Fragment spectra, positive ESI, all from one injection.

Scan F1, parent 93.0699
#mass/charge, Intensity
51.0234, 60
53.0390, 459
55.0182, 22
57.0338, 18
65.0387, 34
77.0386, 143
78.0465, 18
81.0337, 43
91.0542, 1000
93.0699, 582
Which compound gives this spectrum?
Composition C7H9+; not identified further. Elutes at 0.2 min.

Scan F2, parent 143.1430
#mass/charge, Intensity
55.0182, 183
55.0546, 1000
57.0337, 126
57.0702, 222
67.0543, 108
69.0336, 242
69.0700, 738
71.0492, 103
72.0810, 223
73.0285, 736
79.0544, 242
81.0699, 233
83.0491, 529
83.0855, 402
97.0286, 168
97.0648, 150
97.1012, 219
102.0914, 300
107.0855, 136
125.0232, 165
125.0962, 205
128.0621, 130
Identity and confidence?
C9H19O+; most likely C9H18O as [M+H]+. No structure assigned. Elutes at 0.2 min.

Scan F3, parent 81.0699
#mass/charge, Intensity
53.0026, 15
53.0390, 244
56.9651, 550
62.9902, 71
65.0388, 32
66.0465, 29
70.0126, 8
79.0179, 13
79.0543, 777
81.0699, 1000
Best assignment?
Composition C6H9+; not identified further. Elutes at 0.2 min.

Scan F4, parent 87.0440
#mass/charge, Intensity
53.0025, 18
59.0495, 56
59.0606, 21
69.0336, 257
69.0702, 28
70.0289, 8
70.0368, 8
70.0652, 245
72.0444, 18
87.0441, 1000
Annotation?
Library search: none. Formula: undetermined. Neutral losses: H2O to 69.0336, CO to 59.0495. Fragments with one fitting formula: 69.0336 C4H5O+, 59.0495 C3H7O+. Elutes at 0.2 min.

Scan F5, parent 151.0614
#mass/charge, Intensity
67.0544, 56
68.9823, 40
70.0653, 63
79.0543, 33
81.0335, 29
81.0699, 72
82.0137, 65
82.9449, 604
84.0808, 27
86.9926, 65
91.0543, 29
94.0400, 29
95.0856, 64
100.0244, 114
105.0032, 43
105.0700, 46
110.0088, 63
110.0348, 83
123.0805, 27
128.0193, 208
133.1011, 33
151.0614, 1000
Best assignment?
Ion formula probably C6H7N4O+. Elutes at 0.2 min.

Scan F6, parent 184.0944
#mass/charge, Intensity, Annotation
60.0810, 23, 
70.0652, 23, 
84.0809, 14, 
86.0964, 103, C5H12N+ loss of C2H3NaO3
99.0918, 13, 
102.0914, 144, C5H12NO+ loss of C2H3NaO2
125.0007, 84, 
125.0209, 1000, C4H6NaO3+ loss of C3H9N
142.9486, 13, 
184.0945, 342, precursor
Annotation?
[M+Na]+ of C7H15NO3; best candidate, uncertain: Carnitine, C[N+](C)(C)CC(O)CC(=O)O. (p = 0.64). Elutes at 0.3 min.
Possible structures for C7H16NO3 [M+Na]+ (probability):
- Carnitine, C[N+](C)(C)CC(O)CC(=O)O 64%
- not listed 36%

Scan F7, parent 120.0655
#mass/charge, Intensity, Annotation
53.0389, 12, 
56.0498, 636, C3H6N+ loss of CH2O2 + H2O
57.0338, 30, 
58.0654, 97, C3H8N+ loss of CH2O3
60.0446, 28, 
65.0388, 15, 
72.0809, 24, 
74.0601, 1000, C3H8NO+ loss of CH2O2
79.0542, 13, 
84.0445, 46, C4H6NO+ loss of 2 H2O
91.0542, 82, 
92.0495, 14, 
92.0574, 33, 
93.0699, 177, 
95.0492, 18, 
102.0550, 250, C4H8NO2+ loss of H2O
102.0914, 115, 
103.0542, 762, 
Annotation?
[M+H]+ of C4H9NO3; best candidate, uncertain: threonine, CC(O)C(N)C(=O)O. Likely class: Carboxylic acids and derivatives. (p = 0.59). Elutes at 0.3 min.
Possible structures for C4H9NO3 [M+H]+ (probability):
- threonine, CC(O)C(N)C(=O)O 59%
- O=C(O)CNCCO 7%
- not listed 34%

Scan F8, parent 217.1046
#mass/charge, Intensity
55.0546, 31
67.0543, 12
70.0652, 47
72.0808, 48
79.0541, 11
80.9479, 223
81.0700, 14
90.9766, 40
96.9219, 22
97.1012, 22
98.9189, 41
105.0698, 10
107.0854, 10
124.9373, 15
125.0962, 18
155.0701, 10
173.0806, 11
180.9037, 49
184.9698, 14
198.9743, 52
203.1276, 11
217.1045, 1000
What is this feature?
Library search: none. Formula: undetermined. Fragments with one fitting formula: 81.0700 C6H9+, 79.0541 C6H7+, 72.0808 C4H10N+, 70.0652 C4H8N+, 67.0543 C5H7+, 55.0546 C4H7+. Possible markers: 70.0652 (proline immonium). Elutes at 0.3 min.

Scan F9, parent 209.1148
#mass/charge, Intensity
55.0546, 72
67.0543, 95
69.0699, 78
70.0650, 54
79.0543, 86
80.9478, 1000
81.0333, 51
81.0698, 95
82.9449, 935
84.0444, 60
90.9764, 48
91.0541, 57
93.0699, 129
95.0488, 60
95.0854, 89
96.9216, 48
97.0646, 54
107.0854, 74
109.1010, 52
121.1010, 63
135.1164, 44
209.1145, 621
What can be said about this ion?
Composition C10H18NaO3+; not identified further. Another ion of the same compound would help confirm this. Much of the strong signal is not assigned to this ion. Elutes at 0.3 min.

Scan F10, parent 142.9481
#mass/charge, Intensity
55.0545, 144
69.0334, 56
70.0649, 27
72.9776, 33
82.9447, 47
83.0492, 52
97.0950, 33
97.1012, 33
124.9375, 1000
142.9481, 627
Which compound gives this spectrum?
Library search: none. Formula: undetermined. Neutral losses: H2O to 124.9375. Elutes at 0.3 min.

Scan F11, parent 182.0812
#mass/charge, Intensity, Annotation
80.9450, 83, 
91.0542, 271, C7H7+ benzyl/tropylium
95.0491, 106, C6H7O+ from *c1ccc(O)cc1
98.9555, 32, 
109.0047, 34, 
116.9661, 123, 
119.0491, 344, C8H7O+ loss of CH5NO2
123.0440, 455, C7H7O2+ loss of C2H5NO
126.0315, 19, 
130.9818, 128, 
131.9532, 26, 
136.0757, 1000, C8H10NO+ tyrosine immonium
137.0457, 37, 
141.0023, 38, 
144.9974, 58, 
147.0439, 166, C9H7O2+ loss of H2O + NH3
156.9973, 37, 
159.0130, 445, 
165.0314, 16, 
165.0545, 380, C9H9O3+ loss of NH3
173.0289, 17, 
182.0801, 53, precursor
What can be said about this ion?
Likely Tyrosine, NC(Cc1ccc(O)cc1)C(=O)O (C9H11NO3, [M+H]+). Likely class: Carboxylic acids and derivatives. (p = 0.87). Elutes at 0.4 min.
Possible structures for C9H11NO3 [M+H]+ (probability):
- Tyrosine, NC(Cc1ccc(O)cc1)C(=O)O 87%
- not listed 13%

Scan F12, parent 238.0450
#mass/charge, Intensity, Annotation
61.0109, 31, 
62.9819, 19, 
69.0698, 11, 
115.0365, 18, 
136.0483, 25, 
144.1384, 18, 
145.9975, 14, 
153.0198, 23, 
169.9856, 12, 
176.9924, 172, C3H7NaO5P+ loss of C2H7NO
178.0150, 36, 
181.1339, 11, 
195.0030, 1000, C3H9NaO6P+ loss of C2H5N
199.9905, 11, 
217.1871, 12, 
223.9678, 18, 
238.0452, 263, precursor
Annotation?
[M+Na]+ of C5H14NO6P; best candidate, uncertain: glycerol-3-phosphoethanolamine, NCCOP(=O)(O)OCC(O)CO. Likely class: Glycerophospholipids. (p = 0.61). Elutes at 0.4 min.
Possible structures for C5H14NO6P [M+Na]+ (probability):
- glycerol-3-phosphoethanolamine, NCCOP(=O)(O)OCC(O)CO 61%
- not listed 39%

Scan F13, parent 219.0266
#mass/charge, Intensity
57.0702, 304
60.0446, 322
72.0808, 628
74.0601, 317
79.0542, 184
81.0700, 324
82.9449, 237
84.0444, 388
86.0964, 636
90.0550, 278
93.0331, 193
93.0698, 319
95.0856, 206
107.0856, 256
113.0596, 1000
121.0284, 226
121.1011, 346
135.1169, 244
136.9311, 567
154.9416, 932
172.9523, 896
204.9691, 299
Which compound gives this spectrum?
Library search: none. Formula: undetermined. Fragments with one fitting formula: 93.0331 C6H5O+, 90.0550 C3H8NO2+, 84.0444 C4H6NO+, 79.0542 C6H7+, 74.0601 C3H8NO+, 60.0446 C2H6NO+. Possible markers: 84.0444 (glutamate or glutamine fragment). Elutes at 0.4 min.

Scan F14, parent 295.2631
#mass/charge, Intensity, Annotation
55.0546, 535, C4H7+
57.0702, 281, C4H9+
67.0543, 630, C5H7+
69.0700, 922, C5H9+
79.0543, 259, C6H7+
81.0699, 1000, C6H9+
83.0855, 645, C6H11+
91.0542, 276, C7H7+
93.0699, 425, C7H9+
95.0855, 814, C7H11+
97.1012, 519, C7H13+
105.0698, 302, C8H9+
107.0856, 272, C8H11+
109.1012, 449, C8H13+
119.0855, 255, C9H11+
121.1012, 284, C9H13+
123.1167, 245, C9H15+
133.1013, 307, C10H13+
142.9482, 297, 
159.0278, 436, 
245.2264, 708, C18H29+ loss of CH6O2
263.2370, 771, C18H31O+ loss of CH4O
Identity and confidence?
Tentatively the lipid FA 18:1;O methyl ester (C19H36O3, [M+H-H2O]+). (p = 0.66). Elutes at 0.4 min.

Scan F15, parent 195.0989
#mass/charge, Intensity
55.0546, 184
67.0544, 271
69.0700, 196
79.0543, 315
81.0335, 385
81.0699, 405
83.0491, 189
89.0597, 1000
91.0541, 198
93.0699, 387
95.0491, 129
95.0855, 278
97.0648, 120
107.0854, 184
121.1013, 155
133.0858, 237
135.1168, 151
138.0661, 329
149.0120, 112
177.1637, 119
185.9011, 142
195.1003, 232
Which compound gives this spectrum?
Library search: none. Formula: undetermined. Fragments with one fitting formula: 138.0661 C6H8N3O+, 133.0858 C6H13O3+, 97.0648 C6H9O+, 95.0855 C7H11+, 89.0597 C4H9O2+, 83.0491 C5H7O+, 81.0699 C6H9+, 69.0700 C5H9+, 67.0544 C5H7+, 55.0546 C4H7+. Possible markers: 133.0858 (polyethylene glycol unit), 89.0597 (polyethylene glycol unit). Elutes at 0.4 min.

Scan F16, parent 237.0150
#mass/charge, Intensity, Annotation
55.0546, 63, 
61.0109, 478, C2H5S+
67.0543, 77, 
69.0700, 87, 
79.0543, 67, C6H7+
81.0699, 92, 
83.0855, 58, 
86.0059, 163, C3H4NS+
93.0699, 75, 
95.0856, 85, 
107.0855, 43, 
109.1010, 40, 
121.1011, 76, 
135.1170, 54, 
152.0164, 335, C7H6NOS+ loss of C3H3NS
177.0117, 704, C8H5N2OS+ loss of C2H4S
191.0274, 58, C9H7N2OS+ loss of CH2S
193.9729, 131, 
213.9406, 47, 
219.2108, 73, 
222.9686, 45, 
237.0155, 1000, precursor
Best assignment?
[M+H]+ of C10H8N2OS2; best candidate, uncertain: 2-(4,5-dihydro-1,3-thiazol-2-yl)-1,3-benzothiazol-6-ol, Oc1ccc2nc(C3=NCCS3)sc2c1. Likely class: Benzothiazoles. (p = 0.51). Elutes at 0.4 min.
Possible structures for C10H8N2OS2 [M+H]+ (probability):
- 2-(4,5-dihydro-1,3-thiazol-2-yl)-1,3-benzothiazol-6-ol, Oc1ccc2nc(C3=NCCS3)sc2c1 51%
- 2-(4,5-dihydro-1,3-thiazol-2-yl)-1,2-benzothiazol-3-one, O=c1c2ccccc2sn1C1=NCCS1 4%
- 2-(4,5-dihydro-1,3-thiazol-2-yl)-1,3-benzothiazol-4-ol, Oc1cccc2sc(C3=NCCS3)nc12 4%
- not listed 41%

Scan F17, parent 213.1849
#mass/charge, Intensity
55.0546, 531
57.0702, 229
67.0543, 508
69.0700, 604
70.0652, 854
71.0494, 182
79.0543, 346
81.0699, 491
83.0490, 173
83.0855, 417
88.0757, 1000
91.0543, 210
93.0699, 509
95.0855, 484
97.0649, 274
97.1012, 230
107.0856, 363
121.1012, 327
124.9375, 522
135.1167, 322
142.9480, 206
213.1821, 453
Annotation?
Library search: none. Formula: undetermined. Fragments with one fitting formula: 97.1012 C7H13+, 97.0649 C6H9O+, 95.0855 C7H11+, 83.0855 C6H11+, 83.0490 C5H7O+, 81.0699 C6H9+, 71.0494 C4H7O+, 69.0700 C5H9+, 67.0543 C5H7+, 57.0702 C4H9+, 55.0546 C4H7+. Elutes at 0.4 min.

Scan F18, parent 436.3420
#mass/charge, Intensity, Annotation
57.0702, 115, C4H9+
71.0856, 177, C5H11+
140.0327, 17, 
149.0233, 1000, C8H5O3+
164.9302, 36, 
167.0341, 124, C8H7O4+
186.9127, 19, 
244.8723, 17, 
288.8603, 21, 
314.9272, 16, 
What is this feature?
C26H46NO4+; most likely C26H42O4 as [M+NH4]+. No structure assigned. Likely class: Benzene and substituted derivatives. (p = 0.92). Elutes at 0.4 min.
Possible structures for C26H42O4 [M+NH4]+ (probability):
- Dinonyl phthalate, CCCCCCCCCOC(=O)c1ccccc1C(=O)OCCCCCCCCC 11%
- Octyl decyl phthalate, CCCCCCCCCCOC(=O)c1ccccc1C(=O)OCCCCCCCC 5%
- 1-O-heptyl 2-O-undecyl benzene-1,2-dicarboxylate, CCCCCCCCCCCOC(=O)c1ccccc1C(=O)OCCCCCCC 4%
- bis(2-ethylheptyl) benzene-1,2-dicarboxylate, CCCCCC(CC)COC(=O)c1ccccc1C(=O)OCC(CC)CCCCC 3%
- not listed 77%

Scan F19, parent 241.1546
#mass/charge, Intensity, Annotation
55.0546, 47, C4H7+
57.0702, 44, C4H9+
58.0654, 118, C3H8N+
67.0544, 55, C5H7+
69.0700, 49, C5H9+
79.0543, 30, C6H7+
81.0699, 59, C6H9+
83.0856, 29, C6H11+
84.0808, 70, C5H10N+
93.0698, 39, C7H9+
95.0855, 58, C7H11+
97.0650, 24, C6H9O+
107.0855, 24, C8H11+
109.1012, 30, C8H13+
121.1010, 32, C9H13+
128.1071, 28, C7H14NO+
135.1170, 27, C10H15+
142.9482, 171, 
180.9043, 30, 
196.0970, 38, C10H14NO3+ loss of C2H7N
223.1691, 23, 
241.1548, 1000, precursor
Identity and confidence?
Ion formula probably C12H21N2O3+. This scan alone may not settle the call. (p = 0.69). Elutes at 0.4 min.
Possible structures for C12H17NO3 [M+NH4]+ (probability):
- Ethamivan, CCN(CC)C(=O)c1ccc(O)c(OC)c1 27%
- not listed 73%

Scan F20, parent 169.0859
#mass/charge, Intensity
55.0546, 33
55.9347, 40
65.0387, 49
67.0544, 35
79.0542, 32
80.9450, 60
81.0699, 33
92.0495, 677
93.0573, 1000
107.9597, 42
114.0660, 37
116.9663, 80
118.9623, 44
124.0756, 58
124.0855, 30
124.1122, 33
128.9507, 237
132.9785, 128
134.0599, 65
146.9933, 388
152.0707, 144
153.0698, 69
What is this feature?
Ion formula probably C9H13O3+. This spectrum alone may not be enough to confirm it. Much of the strong signal is not assigned to this ion. Elutes at 0.4 min.

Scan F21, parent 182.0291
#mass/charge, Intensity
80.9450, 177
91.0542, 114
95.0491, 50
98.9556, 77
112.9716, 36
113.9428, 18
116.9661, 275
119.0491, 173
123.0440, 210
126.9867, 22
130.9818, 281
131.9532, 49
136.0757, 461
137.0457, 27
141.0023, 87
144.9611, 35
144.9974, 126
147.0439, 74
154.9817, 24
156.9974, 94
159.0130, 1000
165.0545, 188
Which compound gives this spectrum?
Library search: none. Formula: undetermined. Elutes at 0.4 min.

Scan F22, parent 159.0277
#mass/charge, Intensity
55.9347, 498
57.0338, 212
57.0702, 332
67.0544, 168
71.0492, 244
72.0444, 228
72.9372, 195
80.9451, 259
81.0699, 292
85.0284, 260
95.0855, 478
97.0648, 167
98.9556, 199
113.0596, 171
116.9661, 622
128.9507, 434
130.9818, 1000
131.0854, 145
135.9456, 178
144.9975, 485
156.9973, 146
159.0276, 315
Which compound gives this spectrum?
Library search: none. Formula: undetermined. Neutral losses: C2H2O3 to 85.0284. Fragments with one fitting formula: 85.0284 C4H5O2+, 71.0492 C4H7O+, 57.0338 C3H5O+. Elutes at 0.5 min.

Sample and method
Sample origin: Mus musculus
Instrument: Q Exactive
Preparation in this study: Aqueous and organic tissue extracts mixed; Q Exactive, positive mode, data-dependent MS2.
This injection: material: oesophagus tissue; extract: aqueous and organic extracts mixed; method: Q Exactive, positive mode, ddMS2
Data set: Mice GIMap Oesophagus Positive
